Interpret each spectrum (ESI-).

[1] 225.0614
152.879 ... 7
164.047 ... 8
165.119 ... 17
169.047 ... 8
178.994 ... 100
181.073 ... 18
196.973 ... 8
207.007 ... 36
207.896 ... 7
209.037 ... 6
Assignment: Best ion formula, uncertain: C7H13O8-. Much of the strong signal is not assigned to this ion. Retention time: 8.9 min. Energy setting: 35.

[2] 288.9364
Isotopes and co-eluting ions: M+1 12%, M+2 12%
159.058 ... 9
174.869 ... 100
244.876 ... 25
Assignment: Reads as inorganic or metal-containing ion. Estimated probability 0.65. Retention time: 9.3 min. Energy setting: 35.

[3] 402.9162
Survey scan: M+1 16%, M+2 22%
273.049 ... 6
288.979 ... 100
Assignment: Reads as inorganic or metal-containing ion. A better scan would help confirm this. Estimated probability 0.78. Retention time: 9.2 min. Energy setting: 35.

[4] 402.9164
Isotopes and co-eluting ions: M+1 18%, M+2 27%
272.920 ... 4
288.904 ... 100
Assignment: Reads as inorganic or metal-containing ion. A better scan would help confirm this. Estimated probability 0.78. Retention time: 9.3 min. Energy setting: 35.

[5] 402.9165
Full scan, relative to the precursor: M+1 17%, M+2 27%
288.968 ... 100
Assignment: Reads as inorganic or metal-containing ion. A better scan would help confirm this. Estimated probability 0.78. Retention time: 9.3 min. Energy setting: 35.

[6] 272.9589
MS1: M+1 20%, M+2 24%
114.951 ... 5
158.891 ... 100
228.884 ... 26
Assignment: Reads as inorganic or metal-containing ion. Estimated probability 0.65. Retention time: 9.3 min. Energy setting: 35.

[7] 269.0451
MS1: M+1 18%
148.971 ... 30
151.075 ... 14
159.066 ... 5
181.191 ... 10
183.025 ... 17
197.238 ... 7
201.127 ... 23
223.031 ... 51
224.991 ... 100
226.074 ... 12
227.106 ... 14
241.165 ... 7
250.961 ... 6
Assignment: Best ion formula, uncertain: C15H9O5-. A better scan would help confirm this. Much of the strong signal is not assigned to this ion. Retention time: 9.0 min. Energy setting: 35.

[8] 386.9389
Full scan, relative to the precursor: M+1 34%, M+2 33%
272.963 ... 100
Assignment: Reads as inorganic or metal-containing ion. A better scan would help confirm this. Estimated probability 0.78. Retention time: 9.3 min. Energy setting: 35.

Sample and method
Listed for the study as a whole: Petroselinum crispum, blank sample
Acquired on: LTQ-FT (Thermo Fisher Scientific)
Run details: tissue: shoot; cultivar: Paramount; organism: Petroselinum crispum; treatment: greenhouse grown
Title: LC-MS analysis of parsley
Accession: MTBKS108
